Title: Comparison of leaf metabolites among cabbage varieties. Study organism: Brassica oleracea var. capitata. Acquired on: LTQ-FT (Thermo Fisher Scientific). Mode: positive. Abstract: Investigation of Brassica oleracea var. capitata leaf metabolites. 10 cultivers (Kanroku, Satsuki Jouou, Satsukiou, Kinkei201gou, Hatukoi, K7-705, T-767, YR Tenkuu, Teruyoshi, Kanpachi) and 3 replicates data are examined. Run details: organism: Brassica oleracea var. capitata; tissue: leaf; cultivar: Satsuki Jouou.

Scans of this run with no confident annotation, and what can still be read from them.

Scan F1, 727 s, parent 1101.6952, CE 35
485.276:15 486.274:7 504.282:5 607.321:13 632.400:4 647.276:29 665.272:100 891.538:5 892.421:5 970.425:6 1043.378:21 1083.689:26[C60H91N8O10+ (loss of H2O)]
Tentatively Aureobasidin A, CCC(C)C1NC(=O)C2CCCN2C(=O)C(Cc2ccccc2)N(C)C(=O)C(Cc2ccccc2)NC(=O)C(C(C)C)N(C)C(=O)C(C(C)CC)OC(=O)C(C(C)(C)O)N(C)C(=O)C(CC(C)C)NC(=O)C(C(C)C)N(C)C1=O or a related isomer (C60H92N8O11, [M+H]+). A better scan would help confirm this.
Structure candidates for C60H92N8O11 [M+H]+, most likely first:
- Aureobasidin A, CCC(C)C1NC(=O)C2CCCN2C(=O)C(Cc2ccccc2)N(C)C(=O)C(Cc2ccccc2)NC(=O)C(C(C)C)N(C)C(=O)C(C(C)CC)OC(=O)C(C(C)(C)O)N(C)C(=O)C(CC(C)C)NC(=O)C(C(C)C)N(C)C1=O 0.52
- CCC(C)C1OC(=O)C(C(C)(C)O)N(C)C(=O)C(CC(C)C)NC(=O)C(C(C)C)N(C)C(=O)C(CC(C)C)NC(=O)C2CCCN2C(=O)C(Cc2ccccc2)N(C)C(=O)C(Cc2ccccc2)NC(=O)C(C(C)C)N(C)C1=O 0.10
- CCC(C)C1N=C(O)C2CCCN2C(=O)C(C(O)c2ccccc2)N(C)C(=O)C(Cc2ccccc2)N=C(O)C(C(C)C)N(C)C(=O)C(C(C)CC)OC(=O)C(C(C)C)N(C)C(=O)C(CC(C)C)N=C(O)C(C(C)C)N(C)C1=O 0.04
- CCC(C)C1NC(=O)C2CCCN2C(=O)C(Cc2ccccc2)N(C)C(=O)C(Cc2ccccc2)NC(=O)C(C(C)C)N(C)C(=O)C(C(C)CC)OC(=O)C(C(O)CC)N(C)C(=O)C(CC(C)C)NC(=O)C(C(C)C)N(C)C1=O 0.04
- CCC(C)C1NC(=O)C2CCCN2C(=O)C(Cc2ccccc2)N(C)C(=O)C(Cc2ccccc2)NC(=O)C(C(C)C)N(C)C(=O)C(C(C)CC)OC(=O)C(C(C)CO)N(C)C(=O)C(CC(C)C)NC(=O)C(C(C)C)N(C)C1=O 0.03
- none of these 0.27

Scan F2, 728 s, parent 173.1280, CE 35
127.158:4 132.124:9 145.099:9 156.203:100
Tentative composition C8H17N2O2+. This ion alone may not settle the call. Some main peaks are unassigned, so the spectrum may be mixed.

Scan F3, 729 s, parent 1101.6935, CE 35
339.340:6[C21H43N2O+] 485.330:21 486.303:6 504.234:5 607.362:11 647.239:28 665.220:100[C31H33N6O11+] 891.486:8[C47H67N6O11+] 892.417:7 988.444:6 1043.518:17 1083.550:28
Tentatively Aureobasidin A, CCC(C)C1NC(=O)C2CCCN2C(=O)C(Cc2ccccc2)N(C)C(=O)C(Cc2ccccc2)NC(=O)C(C(C)C)N(C)C(=O)C(C(C)CC)OC(=O)C(C(C)(C)O)N(C)C(=O)C(CC(C)C)NC(=O)C(C(C)C)N(C)C1=O or a related isomer (C60H92N8O11, [M+H]+).
Structure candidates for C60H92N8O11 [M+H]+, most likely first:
- Aureobasidin A, CCC(C)C1NC(=O)C2CCCN2C(=O)C(Cc2ccccc2)N(C)C(=O)C(Cc2ccccc2)NC(=O)C(C(C)C)N(C)C(=O)C(C(C)CC)OC(=O)C(C(C)(C)O)N(C)C(=O)C(CC(C)C)NC(=O)C(C(C)C)N(C)C1=O 0.56
- none of these 0.44

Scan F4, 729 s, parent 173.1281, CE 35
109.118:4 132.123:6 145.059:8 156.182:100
Tentative composition C8H17N2O2+. This ion alone may not settle the call. Some main peaks are unassigned, so the spectrum may be mixed.

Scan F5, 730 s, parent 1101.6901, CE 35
339.283:6 485.252:18 486.134:9 504.304:6 607.225:9 647.340:27 665.237:100[C30H33N8O10+] 891.385:10 892.393:5 970.410:4 1043.552:14 1083.656:29
Tentatively Aureobasidin A, CCC(C)C1NC(=O)C2CCCN2C(=O)C(Cc2ccccc2)N(C)C(=O)C(Cc2ccccc2)NC(=O)C(C(C)C)N(C)C(=O)C(C(C)CC)OC(=O)C(C(C)(C)O)N(C)C(=O)C(CC(C)C)NC(=O)C(C(C)C)N(C)C1=O or a related isomer (C60H92N8O11, [M+H]+). A better scan would help confirm this.
Structure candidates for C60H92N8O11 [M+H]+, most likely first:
- Aureobasidin A, CCC(C)C1NC(=O)C2CCCN2C(=O)C(Cc2ccccc2)N(C)C(=O)C(Cc2ccccc2)NC(=O)C(C(C)C)N(C)C(=O)C(C(C)CC)OC(=O)C(C(C)(C)O)N(C)C(=O)C(CC(C)C)NC(=O)C(C(C)C)N(C)C1=O 0.52
- CCC(C)C1OC(=O)C(C(C)(C)O)N(C)C(=O)C(CC(C)C)NC(=O)C(C(C)C)N(C)C(=O)C(CC(C)C)NC(=O)C2CCCN2C(=O)C(Cc2ccccc2)N(C)C(=O)C(Cc2ccccc2)NC(=O)C(C(C)C)N(C)C1=O 0.10
- CCC(C)C1N=C(O)C2CCCN2C(=O)C(C(O)c2ccccc2)N(C)C(=O)C(Cc2ccccc2)N=C(O)C(C(C)C)N(C)C(=O)C(C(C)CC)OC(=O)C(C(C)C)N(C)C(=O)C(CC(C)C)N=C(O)C(C(C)C)N(C)C1=O 0.04
- CCC(C)C1NC(=O)C2CCCN2C(=O)C(Cc2ccccc2)N(C)C(=O)C(Cc2ccccc2)NC(=O)C(C(C)C)N(C)C(=O)C(C(C)CC)OC(=O)C(C(O)CC)N(C)C(=O)C(CC(C)C)NC(=O)C(C(C)C)N(C)C1=O 0.04
- CCC(C)C1NC(=O)C2CCCN2C(=O)C(Cc2ccccc2)N(C)C(=O)C(Cc2ccccc2)NC(=O)C(C(C)C)N(C)C(=O)C(C(C)CC)OC(=O)C(C(C)CO)N(C)C(=O)C(CC(C)C)NC(=O)C(C(C)C)N(C)C1=O 0.03
- none of these 0.27

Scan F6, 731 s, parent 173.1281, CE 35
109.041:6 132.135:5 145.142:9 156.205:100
Tentative composition C8H17N2O2+. This ion alone may not settle the call. Some main peaks are unassigned, so the spectrum may be mixed.

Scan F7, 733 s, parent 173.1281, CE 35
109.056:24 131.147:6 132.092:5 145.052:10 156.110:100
Tentative composition C8H17N2O2+. A better scan would help confirm this. Some main peaks are unassigned, so the spectrum may be mixed.

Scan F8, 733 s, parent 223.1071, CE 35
153.180:5 158.895:5 176.993:28 178.123:6 181.145:4 182.101:6 187.076:4 188.118:4 195.082:34 205.187:20 207.075:100[C10H11N2O3+ (loss of CH4)] 209.087:8
Tentative composition C11H15N2O3+. This ion alone may not settle the call.

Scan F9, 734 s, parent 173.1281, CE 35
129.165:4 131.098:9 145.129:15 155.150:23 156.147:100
Tentative composition C8H17N2O2+. A better scan would help confirm this. Some main peaks are unassigned, so the spectrum may be mixed.

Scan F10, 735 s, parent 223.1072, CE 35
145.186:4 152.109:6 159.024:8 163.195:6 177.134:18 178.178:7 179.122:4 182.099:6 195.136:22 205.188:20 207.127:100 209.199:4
Tentative composition C11H15N2O3+. This ion alone may not settle the call. Some main peaks are unassigned, so the spectrum may be mixed.

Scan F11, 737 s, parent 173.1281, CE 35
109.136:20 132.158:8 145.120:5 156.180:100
Composition C8H17N2O2+; not identified further. A better scan would help confirm this. Some main peaks are unassigned, so the spectrum may be mixed.

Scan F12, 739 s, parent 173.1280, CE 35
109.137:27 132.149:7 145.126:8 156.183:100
Composition C8H17N2O2+; not identified further. A better scan would help confirm this. Some main peaks are unassigned, so the spectrum may be mixed.

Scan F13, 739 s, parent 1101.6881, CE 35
339.120:5 485.334:20 486.335:9 504.318:6 607.281:9 647.260:28 665.241:100[C33H37N4O11+] 891.371:12 892.438:6 970.444:7 988.156:4 1043.480:24 1083.578:29
Tentatively Aureobasidin A, CCC(C)C1NC(=O)C2CCCN2C(=O)C(Cc2ccccc2)N(C)C(=O)C(Cc2ccccc2)NC(=O)C(C(C)C)N(C)C(=O)C(C(C)CC)OC(=O)C(C(C)(C)O)N(C)C(=O)C(CC(C)C)NC(=O)C(C(C)C)N(C)C1=O or a related isomer (C60H92N8O11, [M+H]+). Class: Peptidomimetics. A better scan would help confirm this.
Structure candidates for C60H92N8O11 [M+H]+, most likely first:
- Aureobasidin A, CCC(C)C1NC(=O)C2CCCN2C(=O)C(Cc2ccccc2)N(C)C(=O)C(Cc2ccccc2)NC(=O)C(C(C)C)N(C)C(=O)C(C(C)CC)OC(=O)C(C(C)(C)O)N(C)C(=O)C(CC(C)C)NC(=O)C(C(C)C)N(C)C1=O 0.52
- CCC(C)C1OC(=O)C(C(C)(C)O)N(C)C(=O)C(CC(C)C)NC(=O)C(C(C)C)N(C)C(=O)C(CC(C)C)NC(=O)C2CCCN2C(=O)C(Cc2ccccc2)N(C)C(=O)C(Cc2ccccc2)NC(=O)C(C(C)C)N(C)C1=O 0.10
- CCC(C)C1N=C(O)C2CCCN2C(=O)C(C(O)c2ccccc2)N(C)C(=O)C(Cc2ccccc2)N=C(O)C(C(C)C)N(C)C(=O)C(C(C)CC)OC(=O)C(C(C)C)N(C)C(=O)C(CC(C)C)N=C(O)C(C(C)C)N(C)C1=O 0.04
- CCC(C)C1NC(=O)C2CCCN2C(=O)C(Cc2ccccc2)N(C)C(=O)C(Cc2ccccc2)NC(=O)C(C(C)C)N(C)C(=O)C(C(C)CC)OC(=O)C(C(O)CC)N(C)C(=O)C(CC(C)C)NC(=O)C(C(C)C)N(C)C1=O 0.03
- CCC(C)C1NC(=O)C2CCCN2C(=O)C(Cc2ccccc2)N(C)C(=O)C(Cc2ccccc2)NC(=O)C(C(C)C)N(C)C(=O)C(C(C)CC)OC(=O)C(C(C)CO)N(C)C(=O)C(CC(C)C)NC(=O)C(C(C)C)N(C)C1=O 0.03
- none of these 0.28

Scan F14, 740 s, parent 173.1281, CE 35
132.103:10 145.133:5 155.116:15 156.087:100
Composition C8H17N2O2+; not identified further. A better scan would help confirm this. Some main peaks are unassigned, so the spectrum may be mixed.

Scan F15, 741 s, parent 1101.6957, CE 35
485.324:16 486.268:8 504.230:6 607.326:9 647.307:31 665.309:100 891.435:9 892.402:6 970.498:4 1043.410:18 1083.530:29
Tentatively Aureobasidin A, CCC(C)C1NC(=O)C2CCCN2C(=O)C(Cc2ccccc2)N(C)C(=O)C(Cc2ccccc2)NC(=O)C(C(C)C)N(C)C(=O)C(C(C)CC)OC(=O)C(C(C)(C)O)N(C)C(=O)C(CC(C)C)NC(=O)C(C(C)C)N(C)C1=O or a related isomer (C60H92N8O11, [M+H]+). Class: Peptidomimetics. A better scan would help confirm this.
Structure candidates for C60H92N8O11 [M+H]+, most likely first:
- Aureobasidin A, CCC(C)C1NC(=O)C2CCCN2C(=O)C(Cc2ccccc2)N(C)C(=O)C(Cc2ccccc2)NC(=O)C(C(C)C)N(C)C(=O)C(C(C)CC)OC(=O)C(C(C)(C)O)N(C)C(=O)C(CC(C)C)NC(=O)C(C(C)C)N(C)C1=O 0.52
- CCC(C)C1OC(=O)C(C(C)(C)O)N(C)C(=O)C(CC(C)C)NC(=O)C(C(C)C)N(C)C(=O)C(CC(C)C)NC(=O)C2CCCN2C(=O)C(Cc2ccccc2)N(C)C(=O)C(Cc2ccccc2)NC(=O)C(C(C)C)N(C)C1=O 0.10
- CCC(C)C1N=C(O)C2CCCN2C(=O)C(C(O)c2ccccc2)N(C)C(=O)C(Cc2ccccc2)N=C(O)C(C(C)C)N(C)C(=O)C(C(C)CC)OC(=O)C(C(C)C)N(C)C(=O)C(CC(C)C)N=C(O)C(C(C)C)N(C)C1=O 0.04
- CCC(C)C1NC(=O)C2CCCN2C(=O)C(Cc2ccccc2)N(C)C(=O)C(Cc2ccccc2)NC(=O)C(C(C)C)N(C)C(=O)C(C(C)CC)OC(=O)C(C(O)CC)N(C)C(=O)C(CC(C)C)NC(=O)C(C(C)C)N(C)C1=O 0.03
- CCC(C)C1NC(=O)C2CCCN2C(=O)C(Cc2ccccc2)N(C)C(=O)C(Cc2ccccc2)NC(=O)C(C(C)C)N(C)C(=O)C(C(C)CC)OC(=O)C(C(C)CO)N(C)C(=O)C(CC(C)C)NC(=O)C(C(C)C)N(C)C1=O 0.03
- none of these 0.28

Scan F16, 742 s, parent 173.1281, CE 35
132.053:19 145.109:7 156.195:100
Composition C8H17N2O2+; not identified further. A better scan would help confirm this. Some main peaks are unassigned, so the spectrum may be mixed.

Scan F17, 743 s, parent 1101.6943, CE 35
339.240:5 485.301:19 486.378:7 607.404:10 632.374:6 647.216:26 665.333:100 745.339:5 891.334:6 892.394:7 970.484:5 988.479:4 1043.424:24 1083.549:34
Tentatively Aureobasidin A, CCC(C)C1NC(=O)C2CCCN2C(=O)C(Cc2ccccc2)N(C)C(=O)C(Cc2ccccc2)NC(=O)C(C(C)C)N(C)C(=O)C(C(C)CC)OC(=O)C(C(C)(C)O)N(C)C(=O)C(CC(C)C)NC(=O)C(C(C)C)N(C)C1=O or a related isomer (C60H92N8O11, [M+H]+). A better scan would help confirm this.
Structure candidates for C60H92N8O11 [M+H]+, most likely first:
- Aureobasidin A, CCC(C)C1NC(=O)C2CCCN2C(=O)C(Cc2ccccc2)N(C)C(=O)C(Cc2ccccc2)NC(=O)C(C(C)C)N(C)C(=O)C(C(C)CC)OC(=O)C(C(C)(C)O)N(C)C(=O)C(CC(C)C)NC(=O)C(C(C)C)N(C)C1=O 0.52
- CCC(C)C1OC(=O)C(C(C)(C)O)N(C)C(=O)C(CC(C)C)NC(=O)C(C(C)C)N(C)C(=O)C(CC(C)C)NC(=O)C2CCCN2C(=O)C(Cc2ccccc2)N(C)C(=O)C(Cc2ccccc2)NC(=O)C(C(C)C)N(C)C1=O 0.09
- CCC(C)C1NC(=O)C2CCCN2C(=O)C(Cc2ccccc2)N(C)C(=O)C(Cc2ccccc2)NC(=O)C(C(C)C)N(C)C(=O)C(C(C)CC)OC(=O)C(C(C)CO)N(C)C(=O)C(CC(C)C)NC(=O)C(C(C)C)N(C)C1=O 0.03
- CCC(C)C1NC(=O)C2CCCN2C(=O)C(Cc2ccccc2)N(C)C(=O)C(Cc2ccccc2)NC(=O)C(C(C)C)N(C)C(=O)C(C(C)CC)OC(=O)C(C(O)CC)N(C)C(=O)C(CC(C)C)NC(=O)C(C(C)C)N(C)C1=O 0.03
- none of these 0.33

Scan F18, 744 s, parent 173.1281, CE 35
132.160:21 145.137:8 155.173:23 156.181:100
Composition C8H17N2O2+; not identified further. A better scan would help confirm this. Some main peaks are unassigned, so the spectrum may be mixed.

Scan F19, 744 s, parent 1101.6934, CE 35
339.236:5 485.259:15 486.252:9 504.184:5 607.240:8 647.266:27 665.259:100[C32H37N6O10+] 891.419:7 892.390:6 970.392:7 988.487:5 1043.373:18 1083.715:24
Tentatively Aureobasidin A, CCC(C)C1NC(=O)C2CCCN2C(=O)C(Cc2ccccc2)N(C)C(=O)C(Cc2ccccc2)NC(=O)C(C(C)C)N(C)C(=O)C(C(C)CC)OC(=O)C(C(C)(C)O)N(C)C(=O)C(CC(C)C)NC(=O)C(C(C)C)N(C)C1=O or a related isomer (C60H92N8O11, [M+H]+). A better scan would help confirm this.
Structure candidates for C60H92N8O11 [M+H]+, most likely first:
- Aureobasidin A, CCC(C)C1NC(=O)C2CCCN2C(=O)C(Cc2ccccc2)N(C)C(=O)C(Cc2ccccc2)NC(=O)C(C(C)C)N(C)C(=O)C(C(C)CC)OC(=O)C(C(C)(C)O)N(C)C(=O)C(CC(C)C)NC(=O)C(C(C)C)N(C)C1=O 0.52
- CCC(C)C1OC(=O)C(C(C)(C)O)N(C)C(=O)C(CC(C)C)NC(=O)C(C(C)C)N(C)C(=O)C(CC(C)C)NC(=O)C2CCCN2C(=O)C(Cc2ccccc2)N(C)C(=O)C(Cc2ccccc2)NC(=O)C(C(C)C)N(C)C1=O 0.09
- CCC(C)C1NC(=O)C2CCCN2C(=O)C(Cc2ccccc2)N(C)C(=O)C(Cc2ccccc2)NC(=O)C(C(C)C)N(C)C(=O)C(C(C)CC)OC(=O)C(C(C)CO)N(C)C(=O)C(CC(C)C)NC(=O)C(C(C)C)N(C)C1=O 0.03
- CCC(C)C1NC(=O)C2CCCN2C(=O)C(Cc2ccccc2)N(C)C(=O)C(Cc2ccccc2)NC(=O)C(C(C)C)N(C)C(=O)C(C(C)CC)OC(=O)C(C(O)CC)N(C)C(=O)C(CC(C)C)NC(=O)C(C(C)C)N(C)C1=O 0.03
- none of these 0.33

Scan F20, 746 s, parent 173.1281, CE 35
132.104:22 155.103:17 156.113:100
Tentative composition C8H17N2O2+. A better scan would help confirm this. Some main peaks are unassigned, so the spectrum may be mixed.

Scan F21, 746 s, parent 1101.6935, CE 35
485.318:18 486.294:6 504.265:5 607.299:8 647.351:30 665.244:100[C33H37N4O11+] 891.514:7 892.447:5 970.504:4 1043.456:20 1083.602:33
Tentatively Aureobasidin A, CCC(C)C1NC(=O)C2CCCN2C(=O)C(Cc2ccccc2)N(C)C(=O)C(Cc2ccccc2)NC(=O)C(C(C)C)N(C)C(=O)C(C(C)CC)OC(=O)C(C(C)(C)O)N(C)C(=O)C(CC(C)C)NC(=O)C(C(C)C)N(C)C1=O or a related isomer (C60H92N8O11, [M+H]+).
Structure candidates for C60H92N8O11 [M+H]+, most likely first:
- Aureobasidin A, CCC(C)C1NC(=O)C2CCCN2C(=O)C(Cc2ccccc2)N(C)C(=O)C(Cc2ccccc2)NC(=O)C(C(C)C)N(C)C(=O)C(C(C)CC)OC(=O)C(C(C)(C)O)N(C)C(=O)C(CC(C)C)NC(=O)C(C(C)C)N(C)C1=O 0.56
- none of these 0.44

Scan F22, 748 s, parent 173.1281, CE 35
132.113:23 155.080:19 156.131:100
Composition C8H17N2O2+; not identified further. A better scan would help confirm this. Some main peaks are unassigned, so the spectrum may be mixed.

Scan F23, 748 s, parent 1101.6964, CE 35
485.251:20 486.228:9 504.110:5 514.308:5 607.276:9 632.192:5[C32H30N3O11+] 647.352:26 665.226:100 891.389:6 892.272:10 970.518:7 988.417:5 1043.437:25 1083.616:29
Tentatively Aureobasidin A, CCC(C)C1NC(=O)C2CCCN2C(=O)C(Cc2ccccc2)N(C)C(=O)C(Cc2ccccc2)NC(=O)C(C(C)C)N(C)C(=O)C(C(C)CC)OC(=O)C(C(C)(C)O)N(C)C(=O)C(CC(C)C)NC(=O)C(C(C)C)N(C)C1=O or a related isomer (C60H92N8O11, [M+H]+). A better scan would help confirm this.
Structure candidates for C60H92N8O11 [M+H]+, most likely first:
- Aureobasidin A, CCC(C)C1NC(=O)C2CCCN2C(=O)C(Cc2ccccc2)N(C)C(=O)C(Cc2ccccc2)NC(=O)C(C(C)C)N(C)C(=O)C(C(C)CC)OC(=O)C(C(C)(C)O)N(C)C(=O)C(CC(C)C)NC(=O)C(C(C)C)N(C)C1=O 0.52
- CCC(C)C1OC(=O)C(C(C)(C)O)N(C)C(=O)C(CC(C)C)NC(=O)C(C(C)C)N(C)C(=O)C(CC(C)C)NC(=O)C2CCCN2C(=O)C(Cc2ccccc2)N(C)C(=O)C(Cc2ccccc2)NC(=O)C(C(C)C)N(C)C1=O 0.04
- CCC(C)C1NC(=O)C2CCCN2C(=O)C(Cc2ccccc2)N(C)C(=O)C(Cc2ccccc2)NC(=O)C(C(C)C)N(C)C(=O)C(C(C)CC)OC(=O)C(C(O)CC)N(C)C(=O)C(CC(C)C)NC(=O)C(C(C)C)N(C)C1=O 0.03
- none of these 0.41

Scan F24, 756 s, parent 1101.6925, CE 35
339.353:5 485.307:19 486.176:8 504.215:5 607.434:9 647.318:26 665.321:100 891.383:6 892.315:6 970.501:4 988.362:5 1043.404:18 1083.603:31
Tentatively Aureobasidin A, CCC(C)C1NC(=O)C2CCCN2C(=O)C(Cc2ccccc2)N(C)C(=O)C(Cc2ccccc2)NC(=O)C(C(C)C)N(C)C(=O)C(C(C)CC)OC(=O)C(C(C)(C)O)N(C)C(=O)C(CC(C)C)NC(=O)C(C(C)C)N(C)C1=O or a related isomer (C60H92N8O11, [M+H]+).
Structure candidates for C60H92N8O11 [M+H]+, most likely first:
- Aureobasidin A, CCC(C)C1NC(=O)C2CCCN2C(=O)C(Cc2ccccc2)N(C)C(=O)C(Cc2ccccc2)NC(=O)C(C(C)C)N(C)C(=O)C(C(C)CC)OC(=O)C(C(C)(C)O)N(C)C(=O)C(CC(C)C)NC(=O)C(C(C)C)N(C)C1=O 0.56
- none of these 0.44

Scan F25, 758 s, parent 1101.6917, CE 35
339.190:4 391.307:5 485.303:19 486.346:7 504.280:4 607.322:9 647.294:29 665.254:100[C32H37N6O10+] 891.530:7 892.413:4 1043.423:19 1083.535:26
Tentatively Aureobasidin A, CCC(C)C1NC(=O)C2CCCN2C(=O)C(Cc2ccccc2)N(C)C(=O)C(Cc2ccccc2)NC(=O)C(C(C)C)N(C)C(=O)C(C(C)CC)OC(=O)C(C(C)(C)O)N(C)C(=O)C(CC(C)C)NC(=O)C(C(C)C)N(C)C1=O or a related isomer (C60H92N8O11, [M+H]+). A better scan would help confirm this.
Structure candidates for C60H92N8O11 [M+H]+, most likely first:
- Aureobasidin A, CCC(C)C1NC(=O)C2CCCN2C(=O)C(Cc2ccccc2)N(C)C(=O)C(Cc2ccccc2)NC(=O)C(C(C)C)N(C)C(=O)C(C(C)CC)OC(=O)C(C(C)(C)O)N(C)C(=O)C(CC(C)C)NC(=O)C(C(C)C)N(C)C1=O 0.52
- CCC(C)C1OC(=O)C(C(C)(C)O)N(C)C(=O)C(CC(C)C)NC(=O)C(C(C)C)N(C)C(=O)C(CC(C)C)NC(=O)C2CCCN2C(=O)C(Cc2ccccc2)N(C)C(=O)C(Cc2ccccc2)NC(=O)C(C(C)C)N(C)C1=O 0.04
- CCC(C)C1NC(=O)C2CCCN2C(=O)C(Cc2ccccc2)N(C)C(=O)C(Cc2ccccc2)NC(=O)C(C(C)C)N(C)C(=O)C(C(C)CC)OC(=O)C(C(O)CC)N(C)C(=O)C(CC(C)C)NC(=O)C(C(C)C)N(C)C1=O 0.03
- none of these 0.41

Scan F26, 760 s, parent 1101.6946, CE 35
339.187:8 485.238:16 486.241:6 607.321:11 646.816:4 647.444:27 665.219:100[C31H33N6O11+] 745.427:4 891.468:5[C45H63N8O11+] 892.426:6 970.492:5 988.217:4 1043.460:22 1083.637:30
Tentatively Aureobasidin A, CCC(C)C1NC(=O)C2CCCN2C(=O)C(Cc2ccccc2)N(C)C(=O)C(Cc2ccccc2)NC(=O)C(C(C)C)N(C)C(=O)C(C(C)CC)OC(=O)C(C(C)(C)O)N(C)C(=O)C(CC(C)C)NC(=O)C(C(C)C)N(C)C1=O or a related isomer (C60H92N8O11, [M+H]+).
Structure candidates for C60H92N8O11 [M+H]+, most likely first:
- Aureobasidin A, CCC(C)C1NC(=O)C2CCCN2C(=O)C(Cc2ccccc2)N(C)C(=O)C(Cc2ccccc2)NC(=O)C(C(C)C)N(C)C(=O)C(C(C)CC)OC(=O)C(C(C)(C)O)N(C)C(=O)C(CC(C)C)NC(=O)C(C(C)C)N(C)C1=O 0.56
- none of these 0.44

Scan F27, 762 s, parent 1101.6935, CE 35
339.238:6 485.347:21 486.230:6 504.237:4 536.454:5 598.308:5 607.260:10 647.315:32 665.261:100[C32H37N6O10+] 891.391:5 892.346:5 970.440:6 1043.401:19 1083.500:30
Tentatively Aureobasidin A, CCC(C)C1NC(=O)C2CCCN2C(=O)C(Cc2ccccc2)N(C)C(=O)C(Cc2ccccc2)NC(=O)C(C(C)C)N(C)C(=O)C(C(C)CC)OC(=O)C(C(C)(C)O)N(C)C(=O)C(CC(C)C)NC(=O)C(C(C)C)N(C)C1=O or a related isomer (C60H92N8O11, [M+H]+). A better scan would help confirm this.
Structure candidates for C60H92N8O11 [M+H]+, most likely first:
- Aureobasidin A, CCC(C)C1NC(=O)C2CCCN2C(=O)C(Cc2ccccc2)N(C)C(=O)C(Cc2ccccc2)NC(=O)C(C(C)C)N(C)C(=O)C(C(C)CC)OC(=O)C(C(C)(C)O)N(C)C(=O)C(CC(C)C)NC(=O)C(C(C)C)N(C)C1=O 0.52
- CCC(C)C1OC(=O)C(C(C)(C)O)N(C)C(=O)C(CC(C)C)NC(=O)C(C(C)C)N(C)C(=O)C(CC(C)C)NC(=O)C2CCCN2C(=O)C(Cc2ccccc2)N(C)C(=O)C(Cc2ccccc2)NC(=O)C(C(C)C)N(C)C1=O 0.06
- none of these 0.42

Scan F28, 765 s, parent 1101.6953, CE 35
339.244:6 485.240:16 486.296:7 504.144:5 607.288:10 647.311:29 665.294:100 891.485:7[C47H67N6O11+] 892.567:5 970.524:6 1043.463:19 1083.592:30
Tentatively Aureobasidin A, CCC(C)C1NC(=O)C2CCCN2C(=O)C(Cc2ccccc2)N(C)C(=O)C(Cc2ccccc2)NC(=O)C(C(C)C)N(C)C(=O)C(C(C)CC)OC(=O)C(C(C)(C)O)N(C)C(=O)C(CC(C)C)NC(=O)C(C(C)C)N(C)C1=O or a related isomer (C60H92N8O11, [M+H]+). A better scan would help confirm this.
Structure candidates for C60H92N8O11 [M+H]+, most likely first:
- Aureobasidin A, CCC(C)C1NC(=O)C2CCCN2C(=O)C(Cc2ccccc2)N(C)C(=O)C(Cc2ccccc2)NC(=O)C(C(C)C)N(C)C(=O)C(C(C)CC)OC(=O)C(C(C)(C)O)N(C)C(=O)C(CC(C)C)NC(=O)C(C(C)C)N(C)C1=O 0.52
- CCC(C)C1OC(=O)C(C(C)(C)O)N(C)C(=O)C(CC(C)C)NC(=O)C(C(C)C)N(C)C(=O)C(CC(C)C)NC(=O)C2CCCN2C(=O)C(Cc2ccccc2)N(C)C(=O)C(Cc2ccccc2)NC(=O)C(C(C)C)N(C)C1=O 0.06
- none of these 0.42

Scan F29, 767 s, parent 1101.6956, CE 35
339.233:5 485.251:17 486.346:6 504.288:5 607.325:8 647.343:29 665.278:100[C34H41N4O10+] 745.227:4 891.464:5[C45H63N8O11+] 892.426:5 970.581:8 1043.554:14 1083.635:29
Tentatively Aureobasidin A, CCC(C)C1NC(=O)C2CCCN2C(=O)C(Cc2ccccc2)N(C)C(=O)C(Cc2ccccc2)NC(=O)C(C(C)C)N(C)C(=O)C(C(C)CC)OC(=O)C(C(C)(C)O)N(C)C(=O)C(CC(C)C)NC(=O)C(C(C)C)N(C)C1=O or a related isomer (C60H92N8O11, [M+H]+).
Structure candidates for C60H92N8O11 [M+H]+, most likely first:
- Aureobasidin A, CCC(C)C1NC(=O)C2CCCN2C(=O)C(Cc2ccccc2)N(C)C(=O)C(Cc2ccccc2)NC(=O)C(C(C)C)N(C)C(=O)C(C(C)CC)OC(=O)C(C(C)(C)O)N(C)C(=O)C(CC(C)C)NC(=O)C(C(C)C)N(C)C1=O 0.56
- none of these 0.44
